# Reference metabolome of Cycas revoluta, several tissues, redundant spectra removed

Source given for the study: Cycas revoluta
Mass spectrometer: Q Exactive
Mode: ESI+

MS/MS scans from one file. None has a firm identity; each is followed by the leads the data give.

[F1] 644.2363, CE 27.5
strong (>30%): 331.1535 [C19H23O5+] 207.1013 [C12H15O3+] 189.0907 [C12H13O2+] 163.0750 [C10H11O2+] 161.0595 [C10H9O2+] 137.0596 [C8H9O2+] 133.0647 [C9H9O+] 107.0494 [C7H7O+]
medium (5-30%): 161.0959 [C11H13O+] 151.0752 [C9H11O2+] 149.0595 [C9H9O2+] 133.0283 [C8H5O2+] 131.0491 [C9H7O+] 121.0648 [C8H9O+] 119.0491 [C8H7O+] 105.0701 [C8H9+] 103.0545 [C8H7+] 85.0289 [C4H5O2+]
Result: Likely formula C29H38O13S ([M+NH4]+, ion C29H42NO13S+). Estimated probability 0.87.

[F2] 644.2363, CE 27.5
strong (>30%): 331.1535 [C19H23O5+] 207.1013 [C12H15O3+] 189.0907 [C12H13O2+] 163.0750 [C10H11O2+] 161.0595 [C10H9O2+] 137.0596 [C8H9O2+] 133.0647 [C9H9O+] 107.0494 [C7H7O+]
medium (5-30%): 161.0959 [C11H13O+] 151.0752 [C9H11O2+] 149.0595 [C9H9O2+] 133.0283 [C8H5O2+] 131.0491 [C9H7O+] 121.0648 [C8H9O+] 119.0491 [C8H7O+] 105.0701 [C8H9+] 103.0545 [C8H7+] 85.0289 [C4H5O2+]
Result: Likely formula C29H38O13S ([M+NH4]+, ion C29H42NO13S+). Estimated probability 0.87.

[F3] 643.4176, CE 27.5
strong (>30%): 643.4169 [C36H60NaO8+ (precursor)]
weak (<5%): 545.3863 [C33H53O6+ loss of C3H7NaO2] 351.2146 [C18H32NaO5+] 349.2003 [C20H29O5+] 333.2021 277.1390 81.0705 [C6H9+] 67.0549 [C5H7+]
Result: Ion formula probably C36H60NaO8+. Estimated probability 0.87.
